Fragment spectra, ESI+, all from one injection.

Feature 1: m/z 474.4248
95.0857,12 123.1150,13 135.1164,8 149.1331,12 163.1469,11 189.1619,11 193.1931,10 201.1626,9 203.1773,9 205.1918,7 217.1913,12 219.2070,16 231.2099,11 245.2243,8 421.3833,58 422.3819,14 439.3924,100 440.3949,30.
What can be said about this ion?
Likely formula C31H52O2 ([M+NH4]+, ion C31H56NO2+). A better scan would help confirm this. Eluted at 15.6 min.

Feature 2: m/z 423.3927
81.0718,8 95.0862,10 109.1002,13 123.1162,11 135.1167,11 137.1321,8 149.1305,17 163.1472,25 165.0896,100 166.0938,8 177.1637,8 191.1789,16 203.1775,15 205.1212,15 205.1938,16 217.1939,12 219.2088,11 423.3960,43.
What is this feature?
Low-mass fragments fit 95.0862 C7H11+. Tentative formulas, best first: C26H51N2O2+, score 0.46. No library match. Eluted at 15.6 min.

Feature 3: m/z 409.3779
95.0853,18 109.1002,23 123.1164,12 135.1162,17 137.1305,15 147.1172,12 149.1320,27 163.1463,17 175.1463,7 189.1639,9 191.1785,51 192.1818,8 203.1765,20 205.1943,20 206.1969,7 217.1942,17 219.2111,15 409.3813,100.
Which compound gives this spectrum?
Ion formula C30H49+; adduct and structure open. A better scan would help confirm this. Eluted at 15.6 min.

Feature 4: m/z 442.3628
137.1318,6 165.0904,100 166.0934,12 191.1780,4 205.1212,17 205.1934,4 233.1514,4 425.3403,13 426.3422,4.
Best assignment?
Tentatively alpha-Tocotrienol, CC(C)=CCCC(C)=CCCC(C)=CCCC1(C)CCc2c(C)c(O)c(C)c(C)c2O1 or a related isomer (C29H44O2, [M+NH4]+). Eluted at 15.6 min.
Ranked candidates for C29H44O2 [M+NH4]+: alpha-Tocotrienol, CC(C)=CCCC(C)=CCCC(C)=CCCC1(C)CCc2c(C)c(O)c(C)c(C)c2O1 (37%) | COc1cc2c(c(C)c1C)OC(C)(CCC=C(C)CCC=C(C)CCC=C(C)C)CC2 (3%) | none of these (60%)

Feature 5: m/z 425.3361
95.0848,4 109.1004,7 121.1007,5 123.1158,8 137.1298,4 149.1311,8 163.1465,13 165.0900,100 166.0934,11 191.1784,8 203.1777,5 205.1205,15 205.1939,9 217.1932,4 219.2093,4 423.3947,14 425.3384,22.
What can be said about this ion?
Likely formula C29H44O2 ([M+H]+, ion C29H45O2+). A better scan would help confirm this. Eluted at 15.7 min.
Ranked candidates for C29H44O2 [M+H]+: alpha-Tocotrienol, CC(C)=CCCC(C)=CCCC(C)=CCCC1(C)CCc2c(C)c(O)c(C)c(C)c2O1 (38%) | C=C(CCC=C(C)CCC=C(C)CCC=C(C)C)CCc1c(C)c(O)c(C)c(C)c1O (7%) | COc1cc2c(c(C)c1C)OC(C)(CCC=C(C)CCC=C(C)CCC=C(C)C)CC2 (3%) | none of these (52%)

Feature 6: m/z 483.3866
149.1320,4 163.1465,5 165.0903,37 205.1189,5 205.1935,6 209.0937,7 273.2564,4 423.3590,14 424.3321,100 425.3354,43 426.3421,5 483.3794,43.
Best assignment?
Ion formula probably C32H51O3+. A better scan would help confirm this. Eluted at 15.7 min.
Ranked candidates for C32H50O3 [M+H]+: CC(C)(C)C(Cc1ccc(O)cc1)(OC(Cc1ccc(O)cc1)(C(C)(C)C)C(C)(C)C)C(C)(C)C (7%) | C=CC(=O)OCCCCCCOc1ccc(C2CCC(C3CCC(CCCCC)CC3)CC2)cc1 (3%) | CC(=O)OC1CCC2(C)C3=C(CCC2C1(C)C)C1(C)CCC(C(C)CCC=C(C)C)C1(C)CC3=O (3%) | none of these (87%)

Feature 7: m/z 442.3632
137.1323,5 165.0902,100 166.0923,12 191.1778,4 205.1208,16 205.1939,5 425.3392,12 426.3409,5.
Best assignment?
Neutral losses: NH3 to 425.3392. Tentatively alpha-Tocotrienol, CC(C)=CCCC(C)=CCCC(C)=CCCC1(C)CCc2c(C)c(O)c(C)c(C)c2O1 or a related isomer (C29H44O2, [M+NH4]+). Eluted at 15.7 min.
Ranked candidates for C29H44O2 [M+NH4]+: alpha-Tocotrienol, CC(C)=CCCC(C)=CCCC(C)=CCCC1(C)CCc2c(C)c(O)c(C)c(C)c2O1 (37%) | COc1cc2c(c(C)c1C)OC(C)(CCC=C(C)CCC=C(C)CCC=C(C)C)CC2 (3%) | none of these (60%)

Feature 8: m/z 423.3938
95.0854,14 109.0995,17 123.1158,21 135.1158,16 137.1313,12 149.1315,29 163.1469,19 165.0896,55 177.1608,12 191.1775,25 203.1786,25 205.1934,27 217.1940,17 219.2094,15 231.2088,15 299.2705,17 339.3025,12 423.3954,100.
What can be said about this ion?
Ion formula probably C31H51+. A better scan would help confirm this. Eluted at 15.7 min.

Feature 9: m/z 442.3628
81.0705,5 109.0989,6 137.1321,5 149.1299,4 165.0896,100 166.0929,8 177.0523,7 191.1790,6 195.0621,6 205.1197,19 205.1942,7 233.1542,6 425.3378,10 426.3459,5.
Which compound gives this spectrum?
Neutral losses: NH3 to 425.3378. Tentatively alpha-Tocotrienol, CC(C)=CCCC(C)=CCCC(C)=CCCC1(C)CCc2c(C)c(O)c(C)c(C)c2O1 or a related isomer (C29H44O2, [M+NH4]+). Eluted at 15.7 min.
Ranked candidates for C29H44O2 [M+NH4]+: alpha-Tocotrienol, CC(C)=CCCC(C)=CCCC(C)=CCCC1(C)CCc2c(C)c(O)c(C)c(C)c2O1 (37%) | COc1cc2c(c(C)c1C)OC(C)(CCC=C(C)CCC=C(C)CCC=C(C)C)CC2 (3%) | none of these (60%)

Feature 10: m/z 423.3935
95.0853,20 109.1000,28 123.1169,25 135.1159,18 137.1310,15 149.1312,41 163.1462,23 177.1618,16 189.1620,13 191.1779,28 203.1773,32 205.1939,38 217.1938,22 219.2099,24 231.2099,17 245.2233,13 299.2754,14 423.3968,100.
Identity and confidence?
Ion formula probably C31H51+. A better scan would help confirm this. Eluted at 15.7 min.

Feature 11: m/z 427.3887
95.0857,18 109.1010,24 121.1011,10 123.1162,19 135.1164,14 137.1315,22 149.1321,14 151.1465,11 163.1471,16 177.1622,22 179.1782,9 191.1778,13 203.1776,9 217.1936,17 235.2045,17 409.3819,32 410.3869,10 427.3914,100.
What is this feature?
Likely formula C30H50O ([M+H]+, ion C30H51O+). Eluted at 15.8 min.

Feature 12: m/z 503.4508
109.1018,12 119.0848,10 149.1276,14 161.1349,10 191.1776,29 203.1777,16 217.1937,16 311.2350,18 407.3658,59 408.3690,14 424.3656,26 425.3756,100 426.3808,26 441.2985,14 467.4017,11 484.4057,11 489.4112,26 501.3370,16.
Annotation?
Low-mass fragments fit 109.1018 C8H13+. Tentative formulas, best first: C33H59O3+, score 0.13. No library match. Eluted at 15.8 min.

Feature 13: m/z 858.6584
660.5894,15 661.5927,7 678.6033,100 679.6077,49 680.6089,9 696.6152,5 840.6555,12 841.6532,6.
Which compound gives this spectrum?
Probably HexCer 42:2;O5, C48H91NO11, as [M+H]+. Eluted at 15.8 min.

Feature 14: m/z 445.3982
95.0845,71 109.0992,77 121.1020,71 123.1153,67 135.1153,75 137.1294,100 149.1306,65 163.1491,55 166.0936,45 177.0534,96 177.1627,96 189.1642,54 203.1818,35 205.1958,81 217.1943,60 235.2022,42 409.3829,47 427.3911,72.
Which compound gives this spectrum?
Ion formula C30H53O2+; adduct and structure open. Eluted at 15.8 min.

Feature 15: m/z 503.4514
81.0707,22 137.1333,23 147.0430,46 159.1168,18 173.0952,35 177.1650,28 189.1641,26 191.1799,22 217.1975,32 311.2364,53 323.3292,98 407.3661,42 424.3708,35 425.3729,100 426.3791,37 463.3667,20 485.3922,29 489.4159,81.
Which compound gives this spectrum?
Low-mass fragments fit 137.1333 C10H17+, 81.0707 C6H9+. No formula scored well. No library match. Eluted at 15.8 min.

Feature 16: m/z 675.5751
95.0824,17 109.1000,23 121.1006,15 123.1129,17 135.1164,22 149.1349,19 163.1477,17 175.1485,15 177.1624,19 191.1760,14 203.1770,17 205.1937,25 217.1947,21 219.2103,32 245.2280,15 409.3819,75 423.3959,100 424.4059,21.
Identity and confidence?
No formula scored well. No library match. Eluted at 15.8 min.

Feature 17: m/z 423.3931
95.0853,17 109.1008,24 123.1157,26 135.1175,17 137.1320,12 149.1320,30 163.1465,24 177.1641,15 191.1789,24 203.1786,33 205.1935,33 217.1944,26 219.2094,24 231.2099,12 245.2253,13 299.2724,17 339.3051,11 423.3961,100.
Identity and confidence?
Ion formula probably C31H51+. A better scan would help confirm this. Eluted at 15.8 min.

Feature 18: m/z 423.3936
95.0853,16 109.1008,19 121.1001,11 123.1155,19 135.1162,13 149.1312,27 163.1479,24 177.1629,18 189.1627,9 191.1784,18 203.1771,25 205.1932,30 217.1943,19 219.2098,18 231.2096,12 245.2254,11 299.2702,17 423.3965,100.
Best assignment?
Ion formula probably C31H51+. A better scan would help confirm this. Eluted at 15.8 min.

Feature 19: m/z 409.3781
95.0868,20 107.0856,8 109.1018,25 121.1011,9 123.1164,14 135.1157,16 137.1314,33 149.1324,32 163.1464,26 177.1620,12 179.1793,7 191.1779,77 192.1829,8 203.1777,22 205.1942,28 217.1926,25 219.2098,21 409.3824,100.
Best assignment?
Ion formula probably C30H49+. A better scan would help confirm this. Eluted at 15.8 min.

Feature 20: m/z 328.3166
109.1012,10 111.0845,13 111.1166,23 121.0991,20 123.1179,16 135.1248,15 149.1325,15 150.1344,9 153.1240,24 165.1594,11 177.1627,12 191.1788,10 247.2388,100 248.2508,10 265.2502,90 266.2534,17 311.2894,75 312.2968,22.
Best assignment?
Neutral losses: NH3 to 311.2894. Low-mass fragments fit 123.1179 C9H15+, 111.1166 C8H15+. No formula scored well. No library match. Eluted at 15.8 min.

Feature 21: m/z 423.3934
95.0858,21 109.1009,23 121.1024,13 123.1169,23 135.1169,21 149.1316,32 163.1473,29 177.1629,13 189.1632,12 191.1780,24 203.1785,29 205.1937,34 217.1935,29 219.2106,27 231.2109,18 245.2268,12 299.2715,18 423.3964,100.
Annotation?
Ion formula probably C31H51+. A better scan would help confirm this. Eluted at 15.8 min.

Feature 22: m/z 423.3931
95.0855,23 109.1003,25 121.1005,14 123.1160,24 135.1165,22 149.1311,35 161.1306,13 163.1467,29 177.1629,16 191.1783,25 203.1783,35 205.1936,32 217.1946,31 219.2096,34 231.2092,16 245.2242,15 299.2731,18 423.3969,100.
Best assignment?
Ion formula probably C31H51+. A better scan would help confirm this. Eluted at 15.9 min.

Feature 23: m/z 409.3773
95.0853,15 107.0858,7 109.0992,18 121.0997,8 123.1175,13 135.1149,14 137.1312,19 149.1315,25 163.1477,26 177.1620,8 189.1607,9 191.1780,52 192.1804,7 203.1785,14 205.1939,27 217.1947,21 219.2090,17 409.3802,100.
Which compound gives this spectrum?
Ion formula probably C30H49+. A better scan would help confirm this. Eluted at 15.9 min.

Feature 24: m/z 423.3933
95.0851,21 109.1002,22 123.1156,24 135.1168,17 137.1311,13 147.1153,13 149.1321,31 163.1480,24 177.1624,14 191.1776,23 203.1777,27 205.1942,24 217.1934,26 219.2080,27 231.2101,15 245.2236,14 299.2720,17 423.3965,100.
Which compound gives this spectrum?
Ion formula probably C31H51+. Eluted at 15.9 min.

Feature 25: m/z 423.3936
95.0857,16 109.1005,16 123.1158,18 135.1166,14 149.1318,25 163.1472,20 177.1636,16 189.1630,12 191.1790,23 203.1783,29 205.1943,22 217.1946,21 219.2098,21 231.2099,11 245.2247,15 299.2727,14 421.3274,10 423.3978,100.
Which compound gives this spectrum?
Ion formula probably C31H51+. A better scan would help confirm this. Eluted at 15.9 min.

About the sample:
Instrument: Maxis II q-TOF
Preparation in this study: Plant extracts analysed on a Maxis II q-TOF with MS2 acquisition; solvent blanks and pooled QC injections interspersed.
This injection: run type: pooled QC
Data set: Various plant parts
Keywords: Euphorbia, LC-MS
